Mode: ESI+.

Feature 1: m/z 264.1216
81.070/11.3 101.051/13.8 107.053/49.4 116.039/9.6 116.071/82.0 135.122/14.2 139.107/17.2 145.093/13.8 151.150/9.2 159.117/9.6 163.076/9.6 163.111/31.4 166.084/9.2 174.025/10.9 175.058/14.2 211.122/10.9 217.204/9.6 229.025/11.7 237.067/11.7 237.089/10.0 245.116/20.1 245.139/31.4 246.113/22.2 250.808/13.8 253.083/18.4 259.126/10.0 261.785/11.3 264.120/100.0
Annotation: Mass differences fit H2O to 246.113. By mass alone: 159.117 C12H15+, 116.071 C5H10NO2+, 81.070 C6H9+. No formula scored well. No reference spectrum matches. RT = 2.9 min

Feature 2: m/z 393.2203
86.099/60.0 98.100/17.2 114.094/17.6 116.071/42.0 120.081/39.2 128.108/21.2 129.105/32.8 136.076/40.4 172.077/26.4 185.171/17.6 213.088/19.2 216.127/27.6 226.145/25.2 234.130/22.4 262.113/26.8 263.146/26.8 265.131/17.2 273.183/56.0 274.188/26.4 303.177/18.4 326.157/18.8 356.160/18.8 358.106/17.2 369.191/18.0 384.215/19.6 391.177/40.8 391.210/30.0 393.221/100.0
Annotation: By mass alone: 136.076 C8H10NO+, 120.081 C8H10N+, 116.071 C5H10NO2+. Possible markers: 136.076 (tyrosine immonium), 120.081 (phenylalanine immonium). No formula scored well. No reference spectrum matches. RT = 2.9 min

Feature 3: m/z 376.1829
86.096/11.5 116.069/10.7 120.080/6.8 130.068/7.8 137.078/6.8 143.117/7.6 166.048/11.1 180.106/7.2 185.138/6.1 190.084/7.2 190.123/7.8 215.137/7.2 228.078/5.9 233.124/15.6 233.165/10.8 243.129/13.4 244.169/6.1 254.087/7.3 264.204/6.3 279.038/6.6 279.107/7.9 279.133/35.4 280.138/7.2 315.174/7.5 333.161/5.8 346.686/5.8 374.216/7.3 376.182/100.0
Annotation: By mass alone: 120.080 C8H10N+, 86.096 C5H12N+. Possible markers: 120.080 (phenylalanine immonium), 86.096 (leucine or isoleucine immonium). No formula scored well. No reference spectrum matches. RT = 3.0 min

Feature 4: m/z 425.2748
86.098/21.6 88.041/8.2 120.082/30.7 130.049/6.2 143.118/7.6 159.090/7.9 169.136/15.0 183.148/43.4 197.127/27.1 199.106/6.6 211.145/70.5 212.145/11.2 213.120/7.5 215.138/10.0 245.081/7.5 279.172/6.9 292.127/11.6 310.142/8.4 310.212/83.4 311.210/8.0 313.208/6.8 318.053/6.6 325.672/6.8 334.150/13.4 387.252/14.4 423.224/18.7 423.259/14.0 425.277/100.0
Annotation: Tentative composition C21H37N4O5+. A better scan would help confirm this. RT = 3.1 min

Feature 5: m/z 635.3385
86.097/6.0[C5H12N+] 164.072/3.9 211.102/8.3 213.126/6.5 217.119/41.9 223.107/5.1[C11H15N2O3+] 282.081/5.2 293.149/6.0 314.170/100.0[C14H24N3O5+] 315.169/6.8 316.224/4.4[C15H30N3O4+] 324.189/6.8 370.666/3.9 391.232/6.4 419.231/5.1 421.247/4.5 457.166/5.3[C17H25N6O9+] 475.236/3.9 486.212/4.1[C26H32NO8+] 486.274/6.0 494.248/5.1 612.860/4.2 632.254/5.1 632.309/11.0 632.371/7.8 633.306/5.8 633.359/5.4 635.340/37.6[precursor]
Annotation: Tentative composition C30H47N6O9+. A better scan would help confirm this. Confidence 0.73. RT = 2.8 min

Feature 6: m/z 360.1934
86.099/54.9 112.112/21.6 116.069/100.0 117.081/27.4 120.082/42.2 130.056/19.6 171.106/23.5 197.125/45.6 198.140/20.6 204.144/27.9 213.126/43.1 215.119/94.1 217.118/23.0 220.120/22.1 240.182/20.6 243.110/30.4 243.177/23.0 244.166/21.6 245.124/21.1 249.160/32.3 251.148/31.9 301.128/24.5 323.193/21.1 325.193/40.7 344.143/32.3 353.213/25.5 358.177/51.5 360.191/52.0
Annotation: Mass differences fit C6H10O5 to 198.140. By mass alone: 112.112 C7H14N+. No formula scored well. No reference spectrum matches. RT = 3.0 min

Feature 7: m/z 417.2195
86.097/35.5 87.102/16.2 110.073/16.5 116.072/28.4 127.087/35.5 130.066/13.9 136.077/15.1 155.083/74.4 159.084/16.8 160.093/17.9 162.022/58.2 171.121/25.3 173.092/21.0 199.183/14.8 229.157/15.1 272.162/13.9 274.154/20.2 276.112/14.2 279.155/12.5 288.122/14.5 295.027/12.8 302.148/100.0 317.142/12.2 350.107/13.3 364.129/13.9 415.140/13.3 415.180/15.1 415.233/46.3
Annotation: By mass alone: 127.087 C6H11N2O+, 86.097 C5H12N+. Possible markers: 86.097 (leucine or isoleucine immonium). No formula scored well. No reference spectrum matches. RT = 2.9 min

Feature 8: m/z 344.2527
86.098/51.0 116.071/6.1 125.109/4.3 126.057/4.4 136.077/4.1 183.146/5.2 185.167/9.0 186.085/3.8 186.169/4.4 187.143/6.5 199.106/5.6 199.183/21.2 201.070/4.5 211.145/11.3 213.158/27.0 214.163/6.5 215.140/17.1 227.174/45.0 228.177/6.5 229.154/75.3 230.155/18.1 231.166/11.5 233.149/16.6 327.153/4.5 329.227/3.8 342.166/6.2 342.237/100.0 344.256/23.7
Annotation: Tentative composition C17H34N3O4+. A better scan would help confirm this. RT = 2.8 min

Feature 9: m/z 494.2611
86.098/32.0 116.074/18.2 120.081/89.6[C8H10N+] 127.086/16.1[C6H11N2O+] 131.085/11.6[C10H11+] 136.074/12.8[C6H8N4+•] 156.097/12.6 175.118/13.3[C6H15N4O2+] 177.103/32.2[C10H13N2O+] 178.133/15.2[C10H16N3+] 198.085/29.2 199.107/12.1[C7H13N5O2+•] 213.122/27.2 216.099/18.5[C8H14N3O4+] 223.154/13.3 229.122/13.3[C15H17O2+] 229.146/12.3 279.170/14.2[C15H23N2O3+] 302.102/16.3[C16H16NO5+] 335.172/23.7[C16H23N4O4+] 336.197/11.6 344.174/12.1[C22H22N3O+] 354.163/13.0 363.165/28.7[C17H23N4O5+] 387.211/15.2 491.249/26.3 492.252/18.7 494.260/100.0[precursor]
Annotation: Tentative composition C23H36N5O7+. Confidence 0.61. RT = 3.0 min

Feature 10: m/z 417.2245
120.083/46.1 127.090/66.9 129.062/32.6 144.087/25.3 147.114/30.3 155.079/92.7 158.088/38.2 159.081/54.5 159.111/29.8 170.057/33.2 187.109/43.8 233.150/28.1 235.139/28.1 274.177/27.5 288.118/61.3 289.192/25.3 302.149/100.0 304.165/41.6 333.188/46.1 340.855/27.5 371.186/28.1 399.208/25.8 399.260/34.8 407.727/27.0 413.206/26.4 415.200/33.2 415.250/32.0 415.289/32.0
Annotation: Tentative composition C22H34NaO6+. RT = 2.9 min

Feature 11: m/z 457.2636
86.098/9.9 104.054/9.2 110.071/9.9[C5H8N3+] 116.071/37.6[C5H10NO2+] 120.079/21.9 136.076/22.7[C8H10NO+] 157.132/10.8 183.115/9.2 200.142/9.2 208.095/8.5 213.126/34.0[C13H15N3+•] 215.095/9.9 215.138/100.0[C10H19N2O3+] 216.142/12.6 217.081/10.4[C8H13N2O5+] 217.116/22.3 229.150/16.2 231.159/8.6[C12H23O4+] 243.129/32.7[C6H19N4O6+] 244.089/13.0[C18H12O+•] 246.150/8.6[C15H20NO2+] 342.203/67.3[C16H28N3O5+] 413.215/8.3 422.232/8.5 436.763/9.0 441.195/10.6 455.214/11.0 457.269/24.6[precursor]
Annotation: Tentative composition C21H37N4O7+. A better scan would help confirm this. Confidence 0.71. RT = 2.9 min

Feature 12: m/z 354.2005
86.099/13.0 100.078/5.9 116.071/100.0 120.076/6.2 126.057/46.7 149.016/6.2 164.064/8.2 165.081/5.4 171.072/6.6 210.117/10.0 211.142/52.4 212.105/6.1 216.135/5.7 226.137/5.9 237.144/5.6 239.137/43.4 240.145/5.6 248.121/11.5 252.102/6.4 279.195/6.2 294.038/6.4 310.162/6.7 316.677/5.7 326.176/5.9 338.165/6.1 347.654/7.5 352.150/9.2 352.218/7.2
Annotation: Tentative composition C17H28N3O5+. A better scan would help confirm this. RT = 3.0 min

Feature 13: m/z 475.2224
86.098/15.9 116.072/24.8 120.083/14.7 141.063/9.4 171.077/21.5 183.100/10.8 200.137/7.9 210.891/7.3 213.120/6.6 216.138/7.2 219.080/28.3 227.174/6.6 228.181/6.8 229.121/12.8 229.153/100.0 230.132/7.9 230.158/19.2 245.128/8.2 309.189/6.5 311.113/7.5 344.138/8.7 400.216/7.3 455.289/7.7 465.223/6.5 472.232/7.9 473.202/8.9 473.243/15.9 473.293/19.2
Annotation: Composition C20H35N4O7S+; not identified further. A better scan would help confirm this. RT = 3.0 min

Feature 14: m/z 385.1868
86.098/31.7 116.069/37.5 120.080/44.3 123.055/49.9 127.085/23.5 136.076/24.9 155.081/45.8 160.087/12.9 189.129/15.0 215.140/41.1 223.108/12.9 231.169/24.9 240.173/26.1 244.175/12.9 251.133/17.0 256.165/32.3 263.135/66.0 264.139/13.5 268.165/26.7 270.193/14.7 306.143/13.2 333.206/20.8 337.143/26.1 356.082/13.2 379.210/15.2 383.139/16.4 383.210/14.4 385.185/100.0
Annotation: By mass alone: 136.076 C8H10NO+, 120.080 C8H10N+. Possible markers: 136.076 (tyrosine immonium), 120.080 (phenylalanine immonium). No formula scored well. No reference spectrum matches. RT = 2.8 min

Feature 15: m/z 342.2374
86.099/21.6 87.101/6.3 120.085/3.9 136.077/4.4 183.148/6.3 184.155/4.0 185.165/38.5[C10H21N2O+] 186.170/7.5 191.082/4.2 199.181/5.9[C11H23N2O+] 211.108/4.5[C10H15N2O3+] 211.144/15.5[C11H19N2O2+] 213.160/63.3[C11H21N2O2+] 214.160/6.6 227.177/14.0 228.142/4.6 229.156/56.0[C14H19N3+•] 230.156/9.7 231.168/15.2 261.147/4.6 264.128/5.2 279.144/4.7 297.150/4.1 322.072/4.7 324.223/5.4 334.109/5.2 340.187/7.1 342.238/100.0[precursor]
Annotation: Tentatively diprotin A, CCC(C)C(N)C(=O)N1CCCC1C(=O)NC(C(=O)O)C(C)CC or a related isomer (C17H31N3O4, [M+H]+). A better scan would help confirm this. Confidence 0.53. RT = 2.9 min.
Candidates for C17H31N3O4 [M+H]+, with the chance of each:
  diprotin A, CCC(C)C(N)C(=O)N1CCCC1C(=O)NC(C(=O)O)C(C)CC 0.26
  Leu-Pro-Ile, CCC(C)C(NC(=O)C1CCCN1C(=O)C(N)CC(C)C)C(=O)O 0.08
  Ile-Pro-Leu, CCC(C)C(N)C(=O)N1CCCC1C(=O)NC(CC(C)C)C(=O)O 0.04
  CCC(C)C(N)C(=O)N1CCCC1C(=O)NC(C(=O)OC)C(C)C (in silico) 0.03
  not listed 0.59

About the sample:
Organism: Mus musculus
MS platform: maXis
Preparation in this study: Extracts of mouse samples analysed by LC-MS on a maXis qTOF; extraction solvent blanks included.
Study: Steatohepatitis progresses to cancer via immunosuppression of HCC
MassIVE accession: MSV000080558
